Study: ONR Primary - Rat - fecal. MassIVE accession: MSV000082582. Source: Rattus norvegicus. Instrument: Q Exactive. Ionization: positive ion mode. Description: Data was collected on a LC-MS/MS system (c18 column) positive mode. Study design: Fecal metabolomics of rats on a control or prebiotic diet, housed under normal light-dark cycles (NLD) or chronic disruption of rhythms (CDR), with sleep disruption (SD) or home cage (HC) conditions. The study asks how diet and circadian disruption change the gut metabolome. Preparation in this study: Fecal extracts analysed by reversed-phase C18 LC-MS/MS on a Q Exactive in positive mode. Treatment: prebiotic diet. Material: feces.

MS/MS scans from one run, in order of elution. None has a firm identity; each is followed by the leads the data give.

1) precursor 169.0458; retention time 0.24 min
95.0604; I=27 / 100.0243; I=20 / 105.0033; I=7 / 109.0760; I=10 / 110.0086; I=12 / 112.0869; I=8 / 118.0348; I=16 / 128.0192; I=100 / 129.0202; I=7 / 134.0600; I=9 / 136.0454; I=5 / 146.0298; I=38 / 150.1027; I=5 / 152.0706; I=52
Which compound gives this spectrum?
Unknown.

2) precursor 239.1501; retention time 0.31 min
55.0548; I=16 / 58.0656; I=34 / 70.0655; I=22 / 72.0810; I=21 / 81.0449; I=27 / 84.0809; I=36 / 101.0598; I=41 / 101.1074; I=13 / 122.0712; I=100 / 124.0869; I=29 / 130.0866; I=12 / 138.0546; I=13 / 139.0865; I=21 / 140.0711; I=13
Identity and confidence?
Candidate ion formulas, none certain: C11H19N4O2+ (score 0.86, explains 96%). Under C11H19N4O2+: assigned ions: 140.0711 C7H10NO2+, 139.0865 C7H11N2O+, 138.0546 C7H8NO2+, 130.0866 C6H12NO2+, 124.0869 C6H10N3+, 122.0712 C6H8N3+, 101.1074 C5H13N2+, 101.0598 C5H9O2+, 84.0809 C5H10N+, 81.0449 C4H5N2+, 72.0810 C4H10N+, 70.0655 C4H8N+, 58.0656 C3H8N+, 55.0548 C4H7+.

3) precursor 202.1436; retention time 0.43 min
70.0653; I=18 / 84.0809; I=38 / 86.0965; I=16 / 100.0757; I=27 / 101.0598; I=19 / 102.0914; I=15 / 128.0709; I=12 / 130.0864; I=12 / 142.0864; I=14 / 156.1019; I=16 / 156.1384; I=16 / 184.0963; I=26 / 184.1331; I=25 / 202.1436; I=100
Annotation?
C10H20NO3+; most likely C10H19NO3 as [M+H]+. No structure assigned.
Ranked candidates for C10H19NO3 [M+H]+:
CC(=O)CC(C)NC(C(=O)O)C(C)C: 0.10
none of these: 0.90
Peaks:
70.0653: C4H8N+
84.0809: C5H10N+
86.0965: C5H12N+
100.0757: C5H10NO+
101.0598: C5H9O2+
102.0914: C5H12NO+
128.0709: C6H10NO2+ (loss of C4H10O)
130.0864: C6H12NO2+ (loss of C4H8O)
142.0864: C7H12NO2+ (loss of C3H8O)
156.1019: C8H14NO2+ (loss of C2H6O)
156.1384: C9H18NO+ (loss of CH2O2)
184.1331: C10H18NO2+ (loss of H2O)
202.1436: C10H20NO3+ (precursor)

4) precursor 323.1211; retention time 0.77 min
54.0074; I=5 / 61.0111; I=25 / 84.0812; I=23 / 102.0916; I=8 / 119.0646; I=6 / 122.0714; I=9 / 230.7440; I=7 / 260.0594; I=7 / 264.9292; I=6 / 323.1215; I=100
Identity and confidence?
Small ions: 102.0916 C5H12NO+, 84.0812 C5H10N+.

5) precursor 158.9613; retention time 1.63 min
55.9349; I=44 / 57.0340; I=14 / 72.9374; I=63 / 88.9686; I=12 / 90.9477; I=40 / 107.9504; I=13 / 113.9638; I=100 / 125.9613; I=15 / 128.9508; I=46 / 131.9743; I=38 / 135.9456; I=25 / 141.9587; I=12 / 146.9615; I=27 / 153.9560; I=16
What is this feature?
Likely inorganic or metal-containing ion.

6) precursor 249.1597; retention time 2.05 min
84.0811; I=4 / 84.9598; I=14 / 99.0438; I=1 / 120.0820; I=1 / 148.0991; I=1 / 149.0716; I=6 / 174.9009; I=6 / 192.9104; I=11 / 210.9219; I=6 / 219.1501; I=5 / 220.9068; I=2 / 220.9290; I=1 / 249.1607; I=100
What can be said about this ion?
Mass differences fit CH2O to 219.1501. Small ions: 84.0811 C5H10N+.

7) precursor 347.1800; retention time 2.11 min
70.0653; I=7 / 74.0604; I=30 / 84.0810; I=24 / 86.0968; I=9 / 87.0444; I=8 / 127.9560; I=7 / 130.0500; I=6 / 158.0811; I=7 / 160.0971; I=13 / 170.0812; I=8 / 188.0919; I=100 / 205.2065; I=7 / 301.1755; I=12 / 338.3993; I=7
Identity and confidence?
Candidate ion formulas, none certain: C15H27N2O7+ (score 0.66, explains 70%). Top candidate: [M+H]+ of C15H26N2O7. Under C15H27N2O7+: assigned ions: 301.1755 C14H25N2O5+, 188.0919 C8H14NO4+, 170.0812 C8H12NO3+, 160.0971 C7H14NO3+, 158.0811 C7H12NO3+, 130.0500 C5H8NO3+, 87.0444 C4H7O2+, 86.0968 C5H12N+, 84.0810 C5H10N+, 74.0604 C3H8NO+, 70.0653 C4H8N+. Mass differences fit CH2O2 to 301.1755.

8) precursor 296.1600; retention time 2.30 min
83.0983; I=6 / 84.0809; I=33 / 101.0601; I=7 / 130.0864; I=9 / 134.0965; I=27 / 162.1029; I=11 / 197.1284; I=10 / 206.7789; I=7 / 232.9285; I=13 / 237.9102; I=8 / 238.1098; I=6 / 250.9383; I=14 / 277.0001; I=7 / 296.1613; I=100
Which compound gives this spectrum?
Best ion formula, uncertain: C14H22N3O4+.
Peaks:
84.0809: C5H10N+
101.0601: C5H9O2+
130.0864: C6H12NO2+
134.0965: C9H12N+
162.1029: C9H12N3+
197.1284: C10H17N2O2+ (loss of C4H5NO2)
296.1613: C14H22N3O4+ (precursor)

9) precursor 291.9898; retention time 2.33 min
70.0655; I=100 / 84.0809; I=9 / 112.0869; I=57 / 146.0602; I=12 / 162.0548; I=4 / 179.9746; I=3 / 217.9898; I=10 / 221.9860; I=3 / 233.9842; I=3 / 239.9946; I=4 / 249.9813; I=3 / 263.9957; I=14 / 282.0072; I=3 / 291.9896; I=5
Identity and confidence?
Mass differences fit CO to 263.9957. Small ions: 84.0809 C5H10N+, 70.0655 C4H8N+.

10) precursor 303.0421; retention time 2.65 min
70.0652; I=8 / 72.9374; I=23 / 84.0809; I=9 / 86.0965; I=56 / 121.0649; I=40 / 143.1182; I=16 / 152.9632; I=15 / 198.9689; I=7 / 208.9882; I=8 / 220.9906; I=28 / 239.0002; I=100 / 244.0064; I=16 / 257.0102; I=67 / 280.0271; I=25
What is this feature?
Probably not a sample metabolite as such: iron adduct ion, FeC13H15N2O3+.

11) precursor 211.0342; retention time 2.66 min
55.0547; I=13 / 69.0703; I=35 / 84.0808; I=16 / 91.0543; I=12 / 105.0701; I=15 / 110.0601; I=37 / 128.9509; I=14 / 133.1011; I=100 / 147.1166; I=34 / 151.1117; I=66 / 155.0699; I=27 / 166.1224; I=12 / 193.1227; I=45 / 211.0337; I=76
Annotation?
Not annotated.

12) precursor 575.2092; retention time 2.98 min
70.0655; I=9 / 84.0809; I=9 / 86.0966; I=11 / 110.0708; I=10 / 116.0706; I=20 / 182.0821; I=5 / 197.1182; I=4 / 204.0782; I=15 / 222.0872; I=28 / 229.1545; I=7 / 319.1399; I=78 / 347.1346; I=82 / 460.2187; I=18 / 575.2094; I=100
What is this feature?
Small ions: 116.0706 C5H10NO2+, 110.0708 C5H8N3+, 86.0966 C5H12N+, 84.0809 C5H10N+, 70.0655 C4H8N+.

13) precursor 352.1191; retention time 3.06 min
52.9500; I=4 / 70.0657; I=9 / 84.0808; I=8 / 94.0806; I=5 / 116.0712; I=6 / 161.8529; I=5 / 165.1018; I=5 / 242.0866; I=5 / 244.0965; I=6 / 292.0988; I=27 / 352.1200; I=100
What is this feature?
Mass differences fit C2H4O2 to 292.0988. Small ions: 116.0712 C5H10NO2+, 84.0808 C5H10N+, 70.0657 C4H8N+.

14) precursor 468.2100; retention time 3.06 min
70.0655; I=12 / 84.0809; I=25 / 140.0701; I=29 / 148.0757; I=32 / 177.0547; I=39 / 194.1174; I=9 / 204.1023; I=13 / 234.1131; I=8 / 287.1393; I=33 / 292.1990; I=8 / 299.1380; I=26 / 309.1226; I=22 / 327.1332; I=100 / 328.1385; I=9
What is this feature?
Small ions: 84.0809 C5H10N+, 70.0655 C4H8N+.

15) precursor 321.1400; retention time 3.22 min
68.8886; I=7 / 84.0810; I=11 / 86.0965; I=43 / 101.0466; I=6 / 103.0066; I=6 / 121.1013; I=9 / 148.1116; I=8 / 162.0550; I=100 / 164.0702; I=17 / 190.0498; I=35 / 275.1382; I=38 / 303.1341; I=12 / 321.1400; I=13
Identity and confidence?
Small ions: 148.1116 C10H14N+, 121.1013 C9H13+, 86.0965 C5H12N+, 84.0810 C5H10N+.

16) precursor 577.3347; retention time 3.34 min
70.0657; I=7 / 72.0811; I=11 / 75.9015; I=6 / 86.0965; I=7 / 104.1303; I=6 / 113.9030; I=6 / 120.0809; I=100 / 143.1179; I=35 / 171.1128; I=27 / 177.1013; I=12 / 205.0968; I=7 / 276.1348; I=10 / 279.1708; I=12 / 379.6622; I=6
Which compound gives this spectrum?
C28H45N6O7+; most likely C28H44N6O7 as [M+H]+. No structure assigned.
Peaks:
70.0657: C4H8N+
72.0811: C4H10N+
86.0965: C5H12N+
120.0809: C8H10N+
143.1179: C7H15N2O+
171.1128: C8H15N2O2+
205.0968: C11H13N2O2+
276.1348: C14H18N3O3+
279.1708: C15H23N2O3+

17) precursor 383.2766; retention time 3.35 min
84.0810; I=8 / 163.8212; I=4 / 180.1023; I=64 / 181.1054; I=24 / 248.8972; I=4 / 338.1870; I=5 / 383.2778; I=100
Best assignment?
Small ions: 84.0810 C5H10N+.

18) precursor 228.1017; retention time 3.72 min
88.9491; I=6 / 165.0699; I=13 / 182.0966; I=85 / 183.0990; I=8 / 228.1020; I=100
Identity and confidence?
C14H14NO2+; most likely C14H13NO2 as [M+H]+. No structure assigned.
Peaks:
165.0699: C13H9+ (loss of CH5NO2)
182.0966: C13H12N+ (loss of CH2O2)
228.1020: C14H14NO2+ (precursor)

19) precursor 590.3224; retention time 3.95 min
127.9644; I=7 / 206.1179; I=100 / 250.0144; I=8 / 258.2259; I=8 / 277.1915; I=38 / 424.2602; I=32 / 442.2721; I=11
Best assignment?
C34H44N3O6+; most likely C34H43N3O6 as [M+H]+. No structure assigned. Class: Phenols.
Ranked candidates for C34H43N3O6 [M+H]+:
O=C(CCc1ccc(O)cc1)NCCCCN(CCCNC(=O)CCc1ccc(O)cc1)C(=O)CCc1ccc(O)cc1 (in silico): 0.20
none of these: 0.80
Peaks:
206.1179: C12H16NO2+
277.1915: C16H25N2O2+
424.2602: C25H34N3O3+

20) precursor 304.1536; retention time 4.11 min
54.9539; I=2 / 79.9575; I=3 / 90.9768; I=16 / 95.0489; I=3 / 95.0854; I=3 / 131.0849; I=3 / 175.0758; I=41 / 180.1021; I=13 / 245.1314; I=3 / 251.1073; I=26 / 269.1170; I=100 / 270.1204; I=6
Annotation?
Likely Diphenolic acid, CC(CCC(=O)O)(c1ccc(O)cc1)c1ccc(O)cc1 (C17H18O4, [M+NH4]+).
Ranked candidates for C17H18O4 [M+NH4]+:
Diphenolic acid, CC(CCC(=O)O)(c1ccc(O)cc1)c1ccc(O)cc1: 0.71
none of these: 0.29
Peaks:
175.0758: C11H11O2+
180.1021: C10H14NO2+
251.1073: C17H15O2+ (loss of 2 H2O + NH3)
269.1170: C17H17O3+ (loss of H2O + NH3)

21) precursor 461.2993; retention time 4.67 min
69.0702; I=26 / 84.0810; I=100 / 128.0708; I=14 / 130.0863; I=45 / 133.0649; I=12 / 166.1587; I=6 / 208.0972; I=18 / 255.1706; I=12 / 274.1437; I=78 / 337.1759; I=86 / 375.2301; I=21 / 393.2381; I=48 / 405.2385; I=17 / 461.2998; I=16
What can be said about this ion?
C26H41N2O5+; most likely C26H40N2O5 as [M+H]+. No structure assigned.
Peaks:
69.0702: C5H9+
84.0810: C5H10N+
128.0708: C6H10NO2+
130.0863: C6H12NO2+
133.0649: C9H9O+
166.1587: C11H20N+
208.0972: C11H14NO3+
255.1706: C13H23N2O3+
274.1437: C16H20NO3+
337.1759: C17H25N2O5+
393.2381: C21H33N2O5+ (loss of C5H8)
405.2385: C22H33N2O5+ (loss of C4H8)
461.2998: C26H41N2O5+ (precursor)

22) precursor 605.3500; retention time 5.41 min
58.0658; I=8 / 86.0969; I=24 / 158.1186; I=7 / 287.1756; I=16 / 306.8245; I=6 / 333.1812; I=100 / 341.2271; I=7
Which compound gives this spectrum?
Small ions: 86.0969 C5H12N+, 58.0658 C3H8N+.

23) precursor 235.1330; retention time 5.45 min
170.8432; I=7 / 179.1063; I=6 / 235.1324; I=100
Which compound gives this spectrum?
Ion formula C14H19O3+; adduct and structure open. This ion alone may not settle the call.
